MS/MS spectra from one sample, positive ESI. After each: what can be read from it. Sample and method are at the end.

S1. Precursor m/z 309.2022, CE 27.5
57.034: 70 C3H5O+
59.050: 1000 C3H7O+
83.086: 52 C6H11+
89.024: 41 C3H5O3+
99.081: 48 C6H11O+
101.097: 312 C6H13O+
114.055: 99 C5H8NO2+
117.055: 41 C5H9O3+
117.092: 217 C6H13O2+
119.107: 41 C6H15O2+
132.066: 97 C5H10NO3+
160.097: 264 C7H14NO3+
164.921: 47
218.103: 62
246.134: 48 C11H20NO5+ (loss of C2H9NO)
ID: Best ion formula, uncertain: C13H29N2O6+. Another ion of the same compound would help confirm this. Estimated probability 0.88. Observed at 0.9 min.

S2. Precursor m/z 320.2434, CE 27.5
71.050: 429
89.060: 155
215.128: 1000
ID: Tentative formulas, best first: C16H34NO5+ (score 0.36, explains 58%). By mass alone: 89.060 C4H9O2+, 71.050 C4H7O+. The spectrum may be mixed. Observed at 1.4 min.

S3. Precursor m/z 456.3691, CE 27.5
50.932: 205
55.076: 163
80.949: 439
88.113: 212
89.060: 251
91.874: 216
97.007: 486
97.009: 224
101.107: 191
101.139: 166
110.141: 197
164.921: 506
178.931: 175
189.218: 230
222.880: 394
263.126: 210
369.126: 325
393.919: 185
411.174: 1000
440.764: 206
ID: By mass alone: 89.060 C4H9O2+, 88.113 C5H14N+. The spectrum may be mixed. Observed at 3.7 min.

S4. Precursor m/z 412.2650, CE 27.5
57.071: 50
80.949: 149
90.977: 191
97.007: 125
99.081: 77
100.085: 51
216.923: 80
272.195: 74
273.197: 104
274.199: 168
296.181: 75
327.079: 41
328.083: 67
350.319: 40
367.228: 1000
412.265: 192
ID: By mass alone: 99.081 C6H11O+, 57.071 C4H9+. Observed at 3.9 min.

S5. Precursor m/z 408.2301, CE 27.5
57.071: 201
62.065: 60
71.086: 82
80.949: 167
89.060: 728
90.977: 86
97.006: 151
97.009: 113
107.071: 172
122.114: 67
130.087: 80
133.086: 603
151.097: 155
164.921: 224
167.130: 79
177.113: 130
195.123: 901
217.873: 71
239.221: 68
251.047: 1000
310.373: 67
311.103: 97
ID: By mass alone: 167.130 C8H15N4+, 133.086 C6H13O3+, 130.087 C6H12NO2+, 107.071 C4H11O3+, 89.060 C4H9O2+, 71.086 C5H11+. The spectrum may be mixed. Observed at 5.3 min.

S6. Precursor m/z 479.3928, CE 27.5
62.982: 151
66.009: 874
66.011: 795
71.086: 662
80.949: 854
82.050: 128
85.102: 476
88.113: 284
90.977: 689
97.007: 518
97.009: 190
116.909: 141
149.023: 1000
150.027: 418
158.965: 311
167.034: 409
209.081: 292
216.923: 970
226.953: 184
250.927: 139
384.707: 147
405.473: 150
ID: Best ion formula, uncertain: C29H52NO4+. The selected precursor is its M+1 isotope peak. Observed at 7.6 min.

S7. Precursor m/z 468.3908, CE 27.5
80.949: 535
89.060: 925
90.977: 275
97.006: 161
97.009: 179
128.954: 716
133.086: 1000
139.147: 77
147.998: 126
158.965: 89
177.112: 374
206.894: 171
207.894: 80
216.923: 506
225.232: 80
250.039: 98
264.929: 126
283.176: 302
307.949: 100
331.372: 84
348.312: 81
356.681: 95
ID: C24H54NO7+; most likely C24H50O7 as [M+NH4]+. No structure assigned. Some main peaks are unassigned, so the spectrum may be mixed. Observed at 8.9 min.

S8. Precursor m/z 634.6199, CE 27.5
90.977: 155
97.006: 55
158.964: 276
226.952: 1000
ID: Likely inorganic or metal-containing ion. Estimated probability 0.65. Observed at 12.6 min.

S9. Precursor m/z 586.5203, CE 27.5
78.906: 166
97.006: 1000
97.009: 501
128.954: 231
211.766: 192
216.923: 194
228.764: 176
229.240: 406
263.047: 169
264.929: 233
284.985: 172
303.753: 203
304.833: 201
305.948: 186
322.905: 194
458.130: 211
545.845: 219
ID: Likely inorganic or metal-containing ion. Estimated probability 0.65. Observed at 12.7 min.

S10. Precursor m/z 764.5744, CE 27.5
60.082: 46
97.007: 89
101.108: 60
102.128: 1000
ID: By mass alone: 102.128 C6H16N+, 101.108 C5H13N2+. Observed at 14.2 min.

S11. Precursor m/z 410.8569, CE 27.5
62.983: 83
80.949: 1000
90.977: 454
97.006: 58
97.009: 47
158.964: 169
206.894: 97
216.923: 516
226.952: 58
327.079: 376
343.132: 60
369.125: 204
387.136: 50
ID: Reads as salt cluster ion (C4H4O8Cl2Na7+). Estimated probability 0.89. Observed at 15.4 min.

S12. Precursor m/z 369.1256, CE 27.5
96.922: 76
164.921: 189
232.908: 71
327.079: 1000 C18H16O4P+ (loss of C3H6)
369.126: 76 C21H22O4P+ (precursor)
ID: C21H22O4P+; most likely C21H21O4P as [M+H]+. No structure assigned. Class: Organic phosphoric acids and derivatives. A better scan would help confirm this. Estimated probability 0.91. Observed at 15.5 min.
Structure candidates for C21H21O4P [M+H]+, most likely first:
  2-Isopropylphenyl diphenyl phosphate, CC(C)c1ccccc1OP(=O)(Oc1ccccc1)Oc1ccccc1 (22%)
  diphenyl (4-propan-2-ylphenyl) phosphate, CC(C)c1ccc(OP(=O)(Oc2ccccc2)Oc2ccccc2)cc1 (6%)
  other (72%)

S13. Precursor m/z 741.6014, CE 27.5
67.055: 53 C5H7+
69.071: 30 C5H9+
71.086: 33 C5H11+
81.071: 64 C6H9+
85.102: 40 C6H13+
95.086: 35 C7H11+
97.006: 104
97.009: 55
97.102: 36 C7H13+
121.102: 37 C9H13+
123.117: 46 C9H15+
135.117: 84 C10H15+
216.923: 40
226.953: 35
229.082: 53
463.379: 172
465.396: 96 C29H53O4+
485.361: 161 C29H50NaO4+
487.379: 116 C29H52NaO4+
549.488: 147 C33H66NaO4+
571.471: 104 C35H64NaO4+
741.601: 1000 C45H82NaO6+ (precursor)
ID: Best ion formula, uncertain: C45H82NaO6+. Observed at 16.4 min.

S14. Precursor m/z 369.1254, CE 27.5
96.922: 58
97.007: 43
164.921: 125
232.908: 61
327.079: 1000 C18H16O4P+ (loss of C3H6)
369.127: 55 C21H22O4P+ (precursor)
ID: [M+H]+ of C21H21O4P; best candidate, uncertain: 2-Isopropylphenyl diphenyl phosphate, CC(C)c1ccccc1OP(=O)(Oc1ccccc1)Oc1ccccc1. Class: Organic phosphoric acids and derivatives. Estimated probability 0.56. Observed at 16.5 min.
Structure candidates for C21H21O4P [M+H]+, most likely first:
  2-Isopropylphenyl diphenyl phosphate, CC(C)c1ccccc1OP(=O)(Oc1ccccc1)Oc1ccccc1 (56%)
  diphenyl (4-propan-2-ylphenyl) phosphate, CC(C)c1ccc(OP(=O)(Oc2ccccc2)Oc2ccccc2)cc1 (16%)
  other (28%)

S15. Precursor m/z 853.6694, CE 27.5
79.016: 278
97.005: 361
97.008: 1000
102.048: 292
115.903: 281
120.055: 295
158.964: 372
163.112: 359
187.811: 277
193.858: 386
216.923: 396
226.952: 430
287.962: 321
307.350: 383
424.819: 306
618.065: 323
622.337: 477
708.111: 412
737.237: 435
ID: Composition C52H94KO6+; not identified further. Another ion of the same compound would help confirm this. Some main peaks are unassigned, so the spectrum may be mixed. Observed at 18.7 min.

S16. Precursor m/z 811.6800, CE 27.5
57.071: 34 C4H9+
67.055: 34 C5H7+
71.086: 37 C5H11+
81.071: 37 C6H9+
83.086: 45 C6H11+
95.086: 54 C7H11+
97.007: 141
97.102: 34 C7H13+
109.102: 44 C8H13+
121.102: 32 C9H13+
228.793: 29
521.459: 52 C33H61O4+
533.457: 66
535.473: 122
543.440: 50 C33H60NaO4+
547.473: 56
555.440: 81 C34H60NaO4+
557.455: 141 C34H62NaO4+
569.455: 82 C35H62NaO4+
571.473: 40
585.487: 35 C36H66NaO4+
811.680: 1000 C50H92NaO6+ (precursor)
ID: C50H92NaO6+; most likely C50H92O6 as [M+Na]+. No structure assigned. Class: Glycerolipids. Estimated probability 0.93. Observed at 18.9 min.

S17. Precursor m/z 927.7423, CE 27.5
67.055: 26 C5H7+
69.071: 25 C5H9+
81.071: 48 C6H9+
83.086: 42 C6H11+
93.071: 19 C7H9+
95.086: 56 C7H11+
97.006: 19
103.079: 24
103.083: 36
109.102: 32 C8H13+
121.102: 29 C9H13+
135.117: 28 C10H15+
149.133: 18 C11H17+
237.222: 29 C16H29O+
353.246: 43 C22H34NaO2+
575.505: 97
597.487: 134 C37H66NaO4+
623.504: 67
645.486: 141
651.536: 56
673.518: 140 C43H70NaO4+
927.742: 1000 C59H100NaO6+ (precursor)
ID: Composition C59H100NaO6+; not identified further. Class: Glycerolipids. Estimated probability 0.95. Observed at 18.9 min.

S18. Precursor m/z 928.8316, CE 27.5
67.055: 455 C5H7+
69.071: 703 C5H9+
71.086: 301 C5H11+
81.071: 856 C6H9+
83.086: 619 C6H11+
93.071: 284 C7H9+
95.086: 1000 C7H11+
96.090: 279
97.006: 619
97.009: 447
97.102: 534 C7H13+
98.105: 263
121.102: 727 C9H13+
123.117: 437 C9H15+
215.082: 265
241.184: 280 C17H23N+•
259.046: 322
312.845: 309
451.389: 292
589.139: 317
603.977: 349
859.055: 359
ID: Best ion formula, uncertain: C57H111NNaO6+. Another ion of the same compound would help confirm this. Estimated probability 0.53. Observed at 20.3 min.

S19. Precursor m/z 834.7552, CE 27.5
69.071: 44 C5H9+
71.086: 81 C5H11+
81.071: 49 C6H9+
83.086: 44 C6H11+
90.977: 43
95.086: 138 C7H11+
97.006: 39
97.009: 37
97.102: 34 C7H13+
109.102: 43 C8H13+
121.102: 47 C9H13+
135.117: 63 C10H15+
216.923: 37
225.222: 50 C15H29O+
523.475: 77 C33H63O4+
545.456: 93
563.505: 40 C36H67O4+
570.548: 304 C35H72NO4+
578.525: 49
592.531: 369
800.425: 33
834.755: 1000 C52H100NO6+ (precursor)
ID: Best ion formula, uncertain: C52H100NO6+. Estimated probability 0.58. Observed at 21.5 min.

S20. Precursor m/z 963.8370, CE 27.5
69.071: 27 C5H9+
81.071: 28 C6H9+
83.086: 42 C6H11+
90.977: 31
95.086: 41 C7H11+
97.006: 25
97.102: 41 C7H13+
107.093: 34
121.102: 28 C9H13+
135.117: 26 C10H15+
226.952: 25
265.254: 25 C18H33O+
575.506: 29 C37H67O4+
597.487: 53 C37H66NaO4+
603.536: 32
625.518: 50 C39H70NaO4+
653.547: 27
659.599: 103
681.579: 140
687.632: 51 C45H83O4+
709.610: 55
963.837: 1000 C61H112NaO6+ (precursor)
ID: Composition C61H112NaO6+; not identified further. Class: Glycerolipids. Estimated probability 0.94. Observed at 23.0 min.

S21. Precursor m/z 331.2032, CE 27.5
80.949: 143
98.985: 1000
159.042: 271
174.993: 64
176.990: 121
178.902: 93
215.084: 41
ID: Tentative formulas, best first: C17H32O4P+ (score 0.12, explains 41%). The spectrum may be mixed. Observed at 29.8 min.

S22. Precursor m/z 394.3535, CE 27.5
57.071: 91 C4H9+
62.983: 42
65.899: 99
65.901: 331
69.071: 55 C5H9+
71.086: 77 C5H11+
80.949: 103
89.060: 1000
97.008: 95
107.071: 188 C4H11O3+
133.086: 636
149.118: 96 C7H17O3+
150.027: 41
151.097: 130 C6H15O4+
177.112: 162
195.123: 994 C8H19O5+
377.264: 42
394.348: 80
ID: [M+NH4]+ of C21H44O5; a weak lead is 2-[2-[2-(2-tridecoxyethoxy)ethoxy]ethoxy]ethanol, CCCCCCCCCCCCCOCCOCCOCCOCCO or something close to it. Class: Organooxygen compounds. Estimated probability 0.50. Observed at 32.4 min.
Structure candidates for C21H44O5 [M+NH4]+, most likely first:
  2-[2-[2-(2-tridecoxyethoxy)ethoxy]ethoxy]ethanol, CCCCCCCCCCCCCOCCOCCOCCOCCO (26%)
  CCCCCCCCCCCC(C)OCCOCCOCCOCCO (in silico) (4%)
  other (70%)

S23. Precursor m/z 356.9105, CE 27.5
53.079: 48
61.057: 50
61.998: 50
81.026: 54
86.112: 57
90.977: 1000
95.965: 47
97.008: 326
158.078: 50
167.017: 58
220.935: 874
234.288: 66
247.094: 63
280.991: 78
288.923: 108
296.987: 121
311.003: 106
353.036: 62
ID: Likely inorganic or metal-containing ion. A better scan would help confirm this. Estimated probability 0.78. Observed at 33.0 min.

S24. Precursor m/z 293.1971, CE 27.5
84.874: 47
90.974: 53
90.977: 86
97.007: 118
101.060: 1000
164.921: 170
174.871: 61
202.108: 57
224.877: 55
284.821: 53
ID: Tentative formulas, best first: C14H29O6+ (score 0.08, explains 29%). By mass alone: 101.060 C5H9O2+. The spectrum may be mixed. Observed at 33.6 min.

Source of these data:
Sample origin: Homo sapiens
Instrument: Thermo Q Exactive Orbitrap
Preparation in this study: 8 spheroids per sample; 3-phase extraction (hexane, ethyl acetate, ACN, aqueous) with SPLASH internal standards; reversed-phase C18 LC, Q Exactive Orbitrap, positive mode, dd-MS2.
Strain: TERT-hWA
Extract: hexane phase
Method: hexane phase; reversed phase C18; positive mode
Material: Adipocyte spheroids
Time: day 6
Treatment: adipogenic differentiation cocktail
Study: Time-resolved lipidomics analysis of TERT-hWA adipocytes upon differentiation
